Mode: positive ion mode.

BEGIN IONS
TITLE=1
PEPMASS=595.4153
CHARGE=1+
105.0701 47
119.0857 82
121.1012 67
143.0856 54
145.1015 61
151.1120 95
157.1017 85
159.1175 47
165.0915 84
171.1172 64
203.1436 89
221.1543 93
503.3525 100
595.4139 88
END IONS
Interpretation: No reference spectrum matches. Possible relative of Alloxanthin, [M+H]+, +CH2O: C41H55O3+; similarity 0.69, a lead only. Tentative formulas, best first: C41H55O3+, score 0.83. The first would be C41H54O3 as [M+H]+. Assuming C41H55O3+: assigned ions: 503.3525 C34H47O3+, 221.1543 C14H21O2+, 203.1436 C14H19O+, 171.1172 C13H15+, 165.0915 C10H13O2+, 159.1175 C12H15+, 157.1017 C12H13+, 151.1120 C10H15O+, 145.1015 C11H13+, 143.0856 C11H11+, 121.1012 C9H13+, 119.0857 C9H11+, 105.0701 C8H9+. Retention 12.1 min.

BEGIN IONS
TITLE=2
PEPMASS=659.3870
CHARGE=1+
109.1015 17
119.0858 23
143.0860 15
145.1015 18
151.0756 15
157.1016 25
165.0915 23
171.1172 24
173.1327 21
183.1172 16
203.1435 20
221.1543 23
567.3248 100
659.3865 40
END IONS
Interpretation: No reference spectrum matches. Tentative formulas, best first: C41H56O5P+, score 0.18; C31H55N4O11+, score 0.15. By mass alone: 173.1327 C13H17+, 171.1172 C13H15+, 165.0915 C10H13O2+, 157.1016 C12H13+, 145.1015 C11H13+, 143.0860 C11H11+, 119.0858 C9H11+, 109.1015 C8H13+. Retention 12.2 min.

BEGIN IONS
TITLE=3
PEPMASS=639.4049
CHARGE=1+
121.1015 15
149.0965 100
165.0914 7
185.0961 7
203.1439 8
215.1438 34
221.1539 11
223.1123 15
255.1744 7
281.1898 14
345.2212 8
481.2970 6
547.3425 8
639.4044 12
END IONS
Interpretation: Ion formula probably C42H55O5+. Retention 12.3 min.
Assigned peaks: 121.1015 C9H13+ | 149.0965 C10H13O+ | 165.0914 C10H13O2+ | 185.0961 C13H13O+ | 203.1439 C14H19O+ | 215.1438 C15H19O+ | 221.1539 C14H21O2+ | 223.1123 C16H15O+ | 255.1744 C18H23O+ | 281.1898 C20H25O+ | 345.2212 C25H29O+ | 481.2970 C30H41O5+ | 547.3425 C35H47O5+ loss of C7H8 | 639.4044 precursor

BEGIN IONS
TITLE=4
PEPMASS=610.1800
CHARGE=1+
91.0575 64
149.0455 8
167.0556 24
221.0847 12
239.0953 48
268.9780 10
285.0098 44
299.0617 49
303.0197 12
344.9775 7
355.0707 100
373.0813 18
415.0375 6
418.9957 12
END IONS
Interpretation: Reads as siloxane background ion. Retention 12.3 min.

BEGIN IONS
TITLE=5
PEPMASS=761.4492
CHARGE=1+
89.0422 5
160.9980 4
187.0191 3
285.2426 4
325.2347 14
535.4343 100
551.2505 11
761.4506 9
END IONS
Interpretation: Likely the lipid SQDG 28:0 (C37H70O12S, [M+Na]+). Retention 12.3 min.
Assigned peaks: 89.0422 C4H9S+ | 285.2426 C17H33O3+ | 325.2347 C17H34NaO4+ | 535.4343 C31H60NaO5+ | 551.2505 C23H44NaO11S+ | 761.4506 precursor

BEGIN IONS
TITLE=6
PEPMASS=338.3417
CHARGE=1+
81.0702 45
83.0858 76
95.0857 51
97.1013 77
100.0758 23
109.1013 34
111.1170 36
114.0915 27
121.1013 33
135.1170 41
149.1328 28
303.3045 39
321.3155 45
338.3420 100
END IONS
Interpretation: Likely formula C22H43NO ([M+H]+, ion C22H44NO+). Likely class: Fatty Acyls. Retention 12.3 min.
Assigned peaks: 81.0702 C6H9+ | 83.0858 C6H11+ | 95.0857 C7H11+ | 97.1013 C7H13+ | 100.0758 C5H10NO+ | 109.1013 C8H13+ | 111.1170 C8H15+ | 114.0915 C6H12NO+ | 121.1013 C9H13+ | 135.1170 C10H15+ | 149.1328 C11H17+ | 303.3045 C22H39+ loss of H2O + NH3 | 321.3155 C22H41O+ loss of NH3 | 338.3420 precursor

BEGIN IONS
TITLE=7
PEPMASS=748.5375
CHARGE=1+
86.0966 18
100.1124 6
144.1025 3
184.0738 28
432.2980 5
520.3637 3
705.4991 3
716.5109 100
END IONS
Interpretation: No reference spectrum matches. Tentative formulas, best first: C43H74NO9+, score 0.86. The first would be C43H73NO9 as [M+H]+. Assuming C43H74NO9+: main product ions: 716.5109 C42H70NO8+, 432.2980 C22H42NO7+, 100.1124 C6H14N+, 86.0966 C5H12N+. Mass differences fit CH4O to 716.5109. Retention 12.5 min.

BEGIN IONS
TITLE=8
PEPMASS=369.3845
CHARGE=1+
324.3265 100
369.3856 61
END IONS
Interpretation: Likely Stearamidopropyl dimethylamine, CCCCCCCCCCCCCCCCCC(=O)NCCCN(C)C or a close isomer (C23H48N2O, [M+H]+). Retention 12.6 min.
Assigned peaks: 324.3265 C21H42NO+ loss of C2H7N | 369.3856 precursor
Chance of each structure for C23H48N2O [M+H]+: Stearamidopropyl dimethylamine, CCCCCCCCCCCCCCCCCC(=O)NCCCN(C)C, p=0.74 | none of these, p=0.26

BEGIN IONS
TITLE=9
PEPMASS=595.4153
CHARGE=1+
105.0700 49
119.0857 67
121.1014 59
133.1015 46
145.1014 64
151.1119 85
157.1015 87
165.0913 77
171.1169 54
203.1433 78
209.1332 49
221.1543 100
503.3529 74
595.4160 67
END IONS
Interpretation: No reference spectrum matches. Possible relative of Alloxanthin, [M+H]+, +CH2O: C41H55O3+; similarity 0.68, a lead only. Tentative formulas, best first: C41H55O3+, score 0.83. The first would be C41H54O3 as [M+H]+. Assuming C41H55O3+: peaks explained: 503.3529 C34H47O3+, 221.1543 C14H21O2+, 209.1332 C16H17+, 203.1433 C14H19O+, 171.1169 C13H15+, 165.0913 C10H13O2+, 157.1015 C12H13+, 151.1119 C10H15O+, 145.1014 C11H13+, 133.1015 C10H13+, 121.1014 C9H13+, 119.0857 C9H11+, 105.0700 C8H9+. Retention 12.6 min.

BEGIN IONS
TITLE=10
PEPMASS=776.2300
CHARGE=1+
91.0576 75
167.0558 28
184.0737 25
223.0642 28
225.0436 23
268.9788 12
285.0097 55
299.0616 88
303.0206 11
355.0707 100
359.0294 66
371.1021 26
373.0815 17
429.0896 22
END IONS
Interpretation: Reads as siloxane background ion. Retention 12.7 min.

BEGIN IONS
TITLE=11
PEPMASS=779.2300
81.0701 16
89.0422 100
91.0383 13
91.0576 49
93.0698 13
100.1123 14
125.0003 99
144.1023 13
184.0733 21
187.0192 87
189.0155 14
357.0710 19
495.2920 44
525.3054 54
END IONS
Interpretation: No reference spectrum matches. No formula scored well. By mass alone: 144.1023 C7H14NO2+, 100.1123 C6H14N+, 93.0698 C7H9+, 81.0701 C6H9+. Retention 12.7 min.

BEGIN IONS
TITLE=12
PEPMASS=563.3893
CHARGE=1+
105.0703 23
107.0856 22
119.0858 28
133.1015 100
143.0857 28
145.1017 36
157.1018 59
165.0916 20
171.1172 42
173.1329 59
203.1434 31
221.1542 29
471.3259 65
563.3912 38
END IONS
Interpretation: Likely formula C40H50O2 ([M+H]+, ion C40H51O2+). Retention 12.7 min.
Assigned peaks: 105.0703 C8H9+ | 107.0856 C8H11+ | 119.0858 C9H11+ | 133.1015 C10H13+ | 143.0857 C11H11+ | 145.1017 C11H13+ | 157.1018 C12H13+ | 165.0916 C10H13O2+ | 171.1172 C13H15+ | 173.1329 C13H17+ | 203.1434 C14H19O+ | 221.1542 C14H21O2+ | 471.3259 C33H43O2+ loss of C7H8 | 563.3912 precursor

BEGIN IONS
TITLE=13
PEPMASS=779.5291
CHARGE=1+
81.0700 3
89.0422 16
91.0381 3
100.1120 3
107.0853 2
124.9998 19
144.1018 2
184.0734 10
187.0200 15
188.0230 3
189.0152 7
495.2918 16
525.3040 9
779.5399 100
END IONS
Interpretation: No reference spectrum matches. No formula scored well. By mass alone: 144.1018 C7H14NO2+, 107.0853 C8H11+, 100.1120 C6H14N+, 81.0700 C6H9+. Retention 12.8 min.

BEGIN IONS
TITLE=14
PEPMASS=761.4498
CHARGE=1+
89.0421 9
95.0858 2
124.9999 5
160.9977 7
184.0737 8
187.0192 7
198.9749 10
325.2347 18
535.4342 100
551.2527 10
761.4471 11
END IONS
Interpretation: Likely the lipid SQDG 28:0 (C37H70O12S, [M+Na]+). Retention 13.0 min.
Assigned peaks: 89.0421 C4H9S+ | 325.2347 C17H34NaO4+ | 535.4342 C31H60NaO5+ | 761.4471 precursor

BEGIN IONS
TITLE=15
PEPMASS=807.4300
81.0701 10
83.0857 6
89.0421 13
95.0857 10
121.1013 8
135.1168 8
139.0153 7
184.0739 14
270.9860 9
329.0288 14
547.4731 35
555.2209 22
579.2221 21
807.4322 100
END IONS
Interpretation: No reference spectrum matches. No formula scored well. By mass alone: 135.1168 C10H15+, 121.1013 C9H13+, 95.0857 C7H11+, 83.0857 C6H11+, 81.0701 C6H9+. Retention 13.1 min.

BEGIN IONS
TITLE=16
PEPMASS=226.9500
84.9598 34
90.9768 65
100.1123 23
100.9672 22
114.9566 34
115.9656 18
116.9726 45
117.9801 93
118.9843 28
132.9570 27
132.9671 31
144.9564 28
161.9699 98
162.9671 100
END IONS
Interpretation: Reads as inorganic or metal-containing ion. Retention 13.1 min.

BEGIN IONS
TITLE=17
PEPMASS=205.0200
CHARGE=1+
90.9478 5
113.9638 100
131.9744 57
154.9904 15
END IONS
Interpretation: Reads as inorganic or metal-containing ion. Retention 13.1 min.

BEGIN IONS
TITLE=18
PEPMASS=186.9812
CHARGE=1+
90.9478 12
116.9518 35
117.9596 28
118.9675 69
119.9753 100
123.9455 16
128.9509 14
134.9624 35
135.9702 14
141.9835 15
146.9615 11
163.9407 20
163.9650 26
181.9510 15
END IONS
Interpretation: Reads as inorganic or metal-containing ion. Retention 13.1 min.

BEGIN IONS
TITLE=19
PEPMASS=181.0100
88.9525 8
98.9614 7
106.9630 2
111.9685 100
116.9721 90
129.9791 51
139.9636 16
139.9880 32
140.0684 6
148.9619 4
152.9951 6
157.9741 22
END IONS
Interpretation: Reads as inorganic or metal-containing ion. Retention 13.1 min.

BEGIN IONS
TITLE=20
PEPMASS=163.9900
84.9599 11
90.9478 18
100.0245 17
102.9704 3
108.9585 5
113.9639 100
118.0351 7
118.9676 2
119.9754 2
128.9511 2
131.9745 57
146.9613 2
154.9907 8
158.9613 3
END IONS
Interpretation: Reads as inorganic or metal-containing ion. Retention 13.1 min.

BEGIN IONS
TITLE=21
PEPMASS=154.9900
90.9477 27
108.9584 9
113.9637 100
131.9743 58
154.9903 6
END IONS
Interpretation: Reads as inorganic or metal-containing ion. Retention 13.1 min.

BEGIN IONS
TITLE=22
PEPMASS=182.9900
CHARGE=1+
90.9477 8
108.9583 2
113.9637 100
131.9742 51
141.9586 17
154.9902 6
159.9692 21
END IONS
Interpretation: Reads as inorganic or metal-containing ion. Retention 13.1 min.

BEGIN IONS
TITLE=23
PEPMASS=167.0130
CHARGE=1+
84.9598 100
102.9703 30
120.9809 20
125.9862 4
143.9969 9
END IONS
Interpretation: Reads as inorganic or metal-containing ion. Retention 13.1 min.

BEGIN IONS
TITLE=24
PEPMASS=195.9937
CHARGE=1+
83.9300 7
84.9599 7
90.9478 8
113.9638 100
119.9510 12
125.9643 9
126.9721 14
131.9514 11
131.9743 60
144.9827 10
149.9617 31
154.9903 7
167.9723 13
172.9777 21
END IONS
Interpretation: Reads as inorganic or metal-containing ion. Retention 13.1 min.

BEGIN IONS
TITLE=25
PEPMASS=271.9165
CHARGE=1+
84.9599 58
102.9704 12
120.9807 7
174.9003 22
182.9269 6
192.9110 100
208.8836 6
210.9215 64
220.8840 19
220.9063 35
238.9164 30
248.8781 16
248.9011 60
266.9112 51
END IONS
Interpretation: Reads as inorganic or metal-containing ion. Retention 13.1 min.

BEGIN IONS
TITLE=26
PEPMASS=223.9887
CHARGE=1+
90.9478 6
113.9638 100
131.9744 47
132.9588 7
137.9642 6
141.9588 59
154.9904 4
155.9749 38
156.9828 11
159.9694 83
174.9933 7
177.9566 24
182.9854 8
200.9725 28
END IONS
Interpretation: Reads as inorganic or metal-containing ion. Retention 13.2 min.

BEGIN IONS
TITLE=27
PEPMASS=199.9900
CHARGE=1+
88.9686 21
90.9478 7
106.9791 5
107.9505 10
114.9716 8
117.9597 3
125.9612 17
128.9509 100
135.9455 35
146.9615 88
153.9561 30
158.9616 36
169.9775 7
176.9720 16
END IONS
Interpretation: Reads as inorganic or metal-containing ion. Retention 13.2 min.

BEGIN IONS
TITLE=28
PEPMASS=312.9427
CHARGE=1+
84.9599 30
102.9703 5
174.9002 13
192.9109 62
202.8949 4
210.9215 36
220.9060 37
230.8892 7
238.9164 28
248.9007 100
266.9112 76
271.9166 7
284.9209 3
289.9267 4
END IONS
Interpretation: Reads as inorganic or metal-containing ion. Retention 13.2 min.

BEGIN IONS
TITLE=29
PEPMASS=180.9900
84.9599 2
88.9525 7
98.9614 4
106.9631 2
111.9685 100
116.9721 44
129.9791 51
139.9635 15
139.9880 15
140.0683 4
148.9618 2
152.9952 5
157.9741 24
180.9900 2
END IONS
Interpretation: Reads as inorganic or metal-containing ion. Retention 13.2 min.

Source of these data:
Species: Pseudo-nitzschia delicatissima
Mass spectrometer: Q-Exactive
Preparation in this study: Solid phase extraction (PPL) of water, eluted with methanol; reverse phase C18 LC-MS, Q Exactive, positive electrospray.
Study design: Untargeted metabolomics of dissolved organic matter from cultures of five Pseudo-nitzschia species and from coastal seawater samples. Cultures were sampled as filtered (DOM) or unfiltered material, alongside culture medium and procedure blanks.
Extract: unfiltered
Material: culture dissolved organic matter
Project: Pseudonitzschia Metabolomes
